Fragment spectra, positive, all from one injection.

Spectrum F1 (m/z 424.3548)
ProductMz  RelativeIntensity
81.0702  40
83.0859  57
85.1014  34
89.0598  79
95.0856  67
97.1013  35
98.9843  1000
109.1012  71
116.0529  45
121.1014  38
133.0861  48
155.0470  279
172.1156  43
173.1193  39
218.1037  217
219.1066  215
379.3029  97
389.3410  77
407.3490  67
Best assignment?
Fragments with one fitting formula: 109.1012 C8H13+, 95.0856 C7H11+, 89.0598 C4H9O2+, 83.0859 C6H11+. tR 357 s.

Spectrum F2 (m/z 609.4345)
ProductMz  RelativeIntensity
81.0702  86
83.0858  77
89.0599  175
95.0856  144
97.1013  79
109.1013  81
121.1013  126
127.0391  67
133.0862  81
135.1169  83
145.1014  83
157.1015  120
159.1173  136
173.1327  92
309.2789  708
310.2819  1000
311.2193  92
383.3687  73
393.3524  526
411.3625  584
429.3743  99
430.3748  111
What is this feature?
Fragments with one fitting formula: 173.1327 C13H17+, 159.1173 C12H15+, 157.1015 C12H13+, 135.1169 C10H15+, 121.1013 C9H13+, 95.0856 C7H11+, 89.0599 C4H9O2+, 81.0702 C6H9+. tR 349 s.

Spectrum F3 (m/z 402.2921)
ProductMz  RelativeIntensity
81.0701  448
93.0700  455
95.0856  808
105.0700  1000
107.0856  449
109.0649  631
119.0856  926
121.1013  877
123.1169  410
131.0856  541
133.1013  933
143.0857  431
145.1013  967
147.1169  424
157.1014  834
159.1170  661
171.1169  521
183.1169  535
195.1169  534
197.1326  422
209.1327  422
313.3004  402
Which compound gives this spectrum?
Fragments with one fitting formula: 159.1170 C12H15+, 157.1014 C12H13+, 145.1013 C11H13+, 133.1013 C10H13+, 121.1013 C9H13+, 119.0856 C9H11+, 105.0700 C8H9+, 95.0856 C7H11+. tR 364 s.

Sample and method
Species: Amycolatopsis
Acquired on: Q-Exactive
Preparation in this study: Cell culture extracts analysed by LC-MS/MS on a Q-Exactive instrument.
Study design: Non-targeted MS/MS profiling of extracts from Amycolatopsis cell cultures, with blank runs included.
Material: cell culture extract
Method: Q-Exactive LC-MS/MS
Project: Amycolatopsis Extracts
Keywords: Amycolatopsis, LC-MS/MS, extracts
